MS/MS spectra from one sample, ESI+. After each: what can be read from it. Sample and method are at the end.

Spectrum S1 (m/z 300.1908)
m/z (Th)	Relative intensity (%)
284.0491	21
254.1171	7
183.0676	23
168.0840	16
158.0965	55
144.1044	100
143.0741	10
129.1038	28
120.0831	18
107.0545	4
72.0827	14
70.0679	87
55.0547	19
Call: By mass alone: 55.0547 C4H7+. Formula: undetermined. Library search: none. tR 10.2 min.

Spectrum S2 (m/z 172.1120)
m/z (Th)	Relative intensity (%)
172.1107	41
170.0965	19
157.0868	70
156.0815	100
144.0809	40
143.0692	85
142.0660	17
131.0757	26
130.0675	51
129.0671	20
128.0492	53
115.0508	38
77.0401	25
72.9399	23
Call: Composition C12H14N+; not identified further. May be an in-source fragment. Some main peaks are unassigned, so the spectrum may be mixed. tR 10.2 min.

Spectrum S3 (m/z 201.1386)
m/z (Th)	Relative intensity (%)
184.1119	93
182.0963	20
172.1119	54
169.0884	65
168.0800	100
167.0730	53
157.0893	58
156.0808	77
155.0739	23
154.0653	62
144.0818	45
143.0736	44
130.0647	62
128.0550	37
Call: Composition C13H17N2+; not identified further. (p = 1.00). tR 10.2 min.
Fragment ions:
130.0647: C9H8N+ (loss of C4H9N)
143.0736: C10H9N+•
144.0818: C10H10N+ (loss of C3H7N)
155.0739: C11H9N+•
156.0808: C11H10N+ (loss of C2H7N)
157.0893: C11H11N+•
169.0884: C12H11N+•
172.1119: C12H14N+ (loss of CH3N)
184.1119: C13H14N+ (loss of NH3)

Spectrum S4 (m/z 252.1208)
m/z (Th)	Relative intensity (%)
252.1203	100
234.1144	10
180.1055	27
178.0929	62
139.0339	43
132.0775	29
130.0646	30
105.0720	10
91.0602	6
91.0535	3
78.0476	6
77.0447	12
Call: Composition C11H19NNaO4+; not identified further. Another ion of the same compound would help confirm this. tR 10.2 min.

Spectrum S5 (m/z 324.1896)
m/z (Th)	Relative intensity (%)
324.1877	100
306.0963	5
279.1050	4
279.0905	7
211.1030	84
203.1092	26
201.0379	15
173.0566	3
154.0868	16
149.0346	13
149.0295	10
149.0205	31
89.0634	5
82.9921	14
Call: Composition C14H27N3NaO4+; not identified further. Another ion of the same compound would help confirm this. tR 10.2 min.

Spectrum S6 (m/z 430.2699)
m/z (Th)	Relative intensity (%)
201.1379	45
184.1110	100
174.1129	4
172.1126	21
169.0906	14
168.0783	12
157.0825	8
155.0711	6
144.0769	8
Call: By mass alone: 172.1126 C12H14N+, 155.0711 C8H11O3+. Formula: undetermined. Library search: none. tR 10.2 min.

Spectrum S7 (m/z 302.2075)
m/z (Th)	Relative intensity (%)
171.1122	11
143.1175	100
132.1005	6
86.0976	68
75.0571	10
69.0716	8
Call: [M+H]+ of C14H27N3O4; a weak lead is Gly-Leu-Ile, CCC(C)C(NC(=O)C(CC(C)C)NC(=O)CN)C(=O)O or something close to it. (p = 0.50). tR 10.2 min.
Fragment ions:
86.0976: C5H12N+
143.1175: C7H15N2O+
171.1122: C8H15N2O2+
Chance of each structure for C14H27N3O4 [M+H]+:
Gly-Ile-Ile, CCC(C)C(NC(=O)C(NC(=O)CN)C(C)CC)C(=O)O: 0.17
Gly-Leu-Ile, CCC(C)C(NC(=O)C(CC(C)C)NC(=O)CN)C(=O)O: 0.05
Gly-Ile-Leu, CCC(C)C(NC(=O)CN)C(=O)NC(CC(C)C)C(=O)O: 0.04
none of these: 0.74

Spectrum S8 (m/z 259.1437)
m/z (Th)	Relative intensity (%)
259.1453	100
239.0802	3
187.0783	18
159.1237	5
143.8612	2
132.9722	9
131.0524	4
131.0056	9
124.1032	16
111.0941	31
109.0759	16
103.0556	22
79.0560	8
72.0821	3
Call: Likely formula C15H18N2O2 ([M+H]+, ion C15H19N2O2+). tR 10.3 min.

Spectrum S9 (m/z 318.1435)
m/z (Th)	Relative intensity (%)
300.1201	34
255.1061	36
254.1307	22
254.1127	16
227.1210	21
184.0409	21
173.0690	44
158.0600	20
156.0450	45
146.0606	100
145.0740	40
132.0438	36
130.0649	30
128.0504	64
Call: Likely formula C16H19N3O4 ([M+H]+, ion C16H20N3O4+). (p = 0.85). tR 10.3 min.
Fragment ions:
128.0504: C9H6N+
130.0649: C9H8N+
132.0438: C8H6NO+
146.0606: C9H8NO+
156.0450: C10H6NO+
158.0600: C10H8NO+
184.0409: C11H6NO2+
254.1127: C11H16N3O4+ (loss of C5H4)
254.1307: C15H16N3O+ (loss of CH2O2 + H2O)

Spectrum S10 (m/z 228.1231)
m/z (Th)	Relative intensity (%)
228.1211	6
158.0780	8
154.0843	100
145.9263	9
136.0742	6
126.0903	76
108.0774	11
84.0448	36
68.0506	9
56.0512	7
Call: By mass alone: 84.0448 C4H6NO+, 68.0506 C4H6N+. Formula: undetermined. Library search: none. tR 10.3 min.

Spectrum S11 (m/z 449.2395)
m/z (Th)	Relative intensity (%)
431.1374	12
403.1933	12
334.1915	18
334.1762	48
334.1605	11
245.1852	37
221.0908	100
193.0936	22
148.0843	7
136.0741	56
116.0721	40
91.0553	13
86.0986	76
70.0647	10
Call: By mass alone: 91.0553 C7H7+, 70.0647 C4H8N+. Formula: undetermined. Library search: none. tR 10.3 min.

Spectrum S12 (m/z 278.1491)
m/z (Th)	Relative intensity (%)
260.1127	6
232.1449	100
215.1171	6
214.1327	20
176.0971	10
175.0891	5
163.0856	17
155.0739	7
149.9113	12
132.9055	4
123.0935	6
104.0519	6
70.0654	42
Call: Likely formula C14H19N3O3 ([M+H]+, ion C14H20N3O3+). (p = 0.70). tR 10.3 min.
Fragment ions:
70.0654: C4H8N+
215.1171: C13H15N2O+ (loss of CH5NO2)
232.1449: C13H18N3O+ (loss of CH2O2)

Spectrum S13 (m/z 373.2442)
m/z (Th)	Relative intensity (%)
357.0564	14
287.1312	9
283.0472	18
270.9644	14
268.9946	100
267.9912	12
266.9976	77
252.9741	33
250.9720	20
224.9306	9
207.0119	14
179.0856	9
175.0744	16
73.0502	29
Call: Ion formula probably C17H33N4O5+. A better scan would help confirm this. Some main peaks are unassigned, so the spectrum may be mixed. tR 10.3 min.

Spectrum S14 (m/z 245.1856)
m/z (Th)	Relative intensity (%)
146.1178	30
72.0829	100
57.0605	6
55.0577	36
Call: Composition C12H25N2O3+; not identified further. A better scan would help confirm this. Some main peaks are unassigned, so the spectrum may be mixed. tR 10.4 min.

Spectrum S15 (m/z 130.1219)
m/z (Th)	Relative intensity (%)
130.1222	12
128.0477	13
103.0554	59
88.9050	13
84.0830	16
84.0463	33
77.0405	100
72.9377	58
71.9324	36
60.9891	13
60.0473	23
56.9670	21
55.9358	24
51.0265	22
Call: Ion formula probably C7H16NO+. Some main peaks are unassigned, so the spectrum may be mixed. tR 10.4 min.

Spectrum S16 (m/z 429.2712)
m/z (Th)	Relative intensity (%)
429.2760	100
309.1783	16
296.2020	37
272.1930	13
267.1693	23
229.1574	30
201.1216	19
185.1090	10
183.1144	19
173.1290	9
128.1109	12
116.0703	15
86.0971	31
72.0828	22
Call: By mass alone: 116.0703 C5H10NO2+, 86.0971 C5H12N+. Formula: undetermined. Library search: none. tR 10.4 min.

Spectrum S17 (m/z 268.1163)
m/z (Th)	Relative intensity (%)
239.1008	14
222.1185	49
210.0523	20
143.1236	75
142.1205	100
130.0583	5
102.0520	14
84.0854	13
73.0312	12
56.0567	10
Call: Composition C11H19NNaO5+; not identified further. Another ion of the same compound would help confirm this. Some main peaks are unassigned, so the spectrum may be mixed. tR 10.4 min.

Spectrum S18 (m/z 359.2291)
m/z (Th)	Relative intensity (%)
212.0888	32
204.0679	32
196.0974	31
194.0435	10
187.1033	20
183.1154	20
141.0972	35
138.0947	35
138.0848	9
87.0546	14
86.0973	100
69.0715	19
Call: Composition C16H31N4O5+; not identified further. A better scan would help confirm this. tR 10.4 min.

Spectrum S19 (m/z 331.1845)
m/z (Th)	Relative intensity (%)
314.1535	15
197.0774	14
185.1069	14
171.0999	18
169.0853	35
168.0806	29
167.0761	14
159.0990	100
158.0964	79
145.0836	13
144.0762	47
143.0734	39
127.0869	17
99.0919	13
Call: Likely formula C18H23N3O3 ([M+H]+, ion C18H24N3O3+). The selected precursor is its M+1 isotope peak. (p = 0.88). tR 10.4 min.

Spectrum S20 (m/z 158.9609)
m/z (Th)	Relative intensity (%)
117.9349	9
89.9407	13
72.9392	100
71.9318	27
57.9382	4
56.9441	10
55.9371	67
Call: Likely inorganic or metal-containing ion. (p = 0.80). tR 10.5 min.

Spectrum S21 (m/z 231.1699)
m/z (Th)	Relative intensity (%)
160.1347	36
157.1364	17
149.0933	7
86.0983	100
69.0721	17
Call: Ion formula probably C11H23N2O3+. A better scan would help confirm this. Some main peaks are unassigned, so the spectrum may be mixed. tR 10.5 min.

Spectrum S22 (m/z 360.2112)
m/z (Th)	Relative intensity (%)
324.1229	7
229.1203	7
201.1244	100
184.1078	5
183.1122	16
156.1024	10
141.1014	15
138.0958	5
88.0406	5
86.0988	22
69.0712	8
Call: [M+H]+ of C16H29N3O6; a weak lead is Asp-Leu-Ile, CCC(C)C(NC(=O)C(CC(C)C)NC(=O)C(N)CC(=O)O)C(=O)O or something close to it. Likely class: Polypeptides. (p = 0.51). tR 10.5 min.
Fragment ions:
88.0406: C3H6NO2+
141.1014: C7H13N2O+
156.1024: C8H14NO2+
183.1122: C9H15N2O2+
184.1078: C8H14N3O2+
201.1244: C9H17N2O3+
229.1203: C10H17N2O4+
Chance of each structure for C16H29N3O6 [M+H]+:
Asp-Ile-Ile, CCC(C)C(NC(=O)C(NC(=O)C(N)CC(=O)O)C(C)CC)C(=O)O: 0.11
Asp-Leu-Ile, CCC(C)C(NC(=O)C(CC(C)C)NC(=O)C(N)CC(=O)O)C(=O)O: 0.08
Asp-Leu-Leu, CC(C)CC(NC(=O)C(CC(C)C)NC(=O)C(N)CC(=O)O)C(=O)O: 0.07
Asp-Ile-Leu, CCC(C)C(NC(=O)C(N)CC(=O)O)C(=O)NC(CC(C)C)C(=O)O: 0.07
none of these: 0.67

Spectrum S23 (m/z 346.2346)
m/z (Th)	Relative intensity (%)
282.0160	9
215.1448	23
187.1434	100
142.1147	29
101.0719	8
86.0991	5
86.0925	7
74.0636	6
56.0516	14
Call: [M+H]+ of C16H31N3O5; a weak lead is Thr-Ile-Leu, CCC(C)C(NC(=O)C(N)C(C)O)C(=O)NC(CC(C)C)C(=O)O or something close to it. Likely class: Polypeptides. (p = 0.51). tR 10.5 min.
Fragment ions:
101.0719: C4H9N2O+
187.1434: C9H19N2O2+
215.1448: C15H19O+
Chance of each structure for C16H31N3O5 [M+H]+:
Thr-Ile-Leu, CCC(C)C(NC(=O)C(N)C(C)O)C(=O)NC(CC(C)C)C(=O)O: 0.04
Thr-Ile-Ile, CCC(C)C(NC(=O)C(NC(=O)C(N)C(C)O)C(C)CC)C(=O)O: 0.04
Thr-Leu-Leu, CC(C)CC(NC(=O)C(CC(C)C)NC(=O)C(N)C(C)O)C(=O)O: 0.04
Thr-Leu-Ile, CCC(C)C(NC(=O)C(CC(C)C)NC(=O)C(N)C(C)O)C(=O)O: 0.04
none of these: 0.84

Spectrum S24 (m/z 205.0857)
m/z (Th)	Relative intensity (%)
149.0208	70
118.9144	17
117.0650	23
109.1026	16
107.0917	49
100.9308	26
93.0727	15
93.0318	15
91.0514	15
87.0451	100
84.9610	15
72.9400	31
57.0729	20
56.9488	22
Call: Ion formula probably C12H13O3+. Some main peaks are unassigned, so the spectrum may be mixed. tR 10.5 min.

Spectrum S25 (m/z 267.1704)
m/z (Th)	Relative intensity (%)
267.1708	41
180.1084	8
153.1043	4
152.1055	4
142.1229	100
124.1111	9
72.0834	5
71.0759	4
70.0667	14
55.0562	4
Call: Likely formula C14H22N2O3 ([M+H]+, ion C14H23N2O3+). A better scan would help confirm this. (p = 0.81). tR 10.5 min.
Fragment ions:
142.1229: C8H16NO+
267.1708: C14H23N2O3+ (precursor)

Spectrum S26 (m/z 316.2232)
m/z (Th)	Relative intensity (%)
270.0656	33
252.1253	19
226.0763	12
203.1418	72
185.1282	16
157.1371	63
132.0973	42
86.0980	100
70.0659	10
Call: Composition C15H30N3O4+; not identified further. A better scan would help confirm this. Some main peaks are unassigned, so the spectrum may be mixed. tR 10.5 min.

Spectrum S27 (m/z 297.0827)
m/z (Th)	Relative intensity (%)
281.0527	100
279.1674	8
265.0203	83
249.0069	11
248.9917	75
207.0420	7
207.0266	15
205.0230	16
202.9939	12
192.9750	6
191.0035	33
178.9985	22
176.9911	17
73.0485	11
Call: Likely siloxane background ion. (p = 0.95). tR 10.5 min.

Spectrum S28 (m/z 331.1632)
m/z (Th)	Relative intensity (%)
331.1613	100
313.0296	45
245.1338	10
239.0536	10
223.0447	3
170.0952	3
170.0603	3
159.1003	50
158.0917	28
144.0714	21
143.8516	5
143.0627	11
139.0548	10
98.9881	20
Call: Composition C16H24N2NaO4+; not identified further. Another ion of the same compound would help confirm this. tR 10.5 min.

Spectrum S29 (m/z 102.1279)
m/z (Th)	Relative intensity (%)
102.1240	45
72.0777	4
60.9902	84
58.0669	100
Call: Ion formula probably C6H16N+. This spectrum alone may not be enough to confirm it. Some main peaks are unassigned, so the spectrum may be mixed. tR 10.5 min.

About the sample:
Source given for the study: vinegar
Acquired on: Agilent 5977B,  TripleTOF5600
Material: commercial vinegar
Title: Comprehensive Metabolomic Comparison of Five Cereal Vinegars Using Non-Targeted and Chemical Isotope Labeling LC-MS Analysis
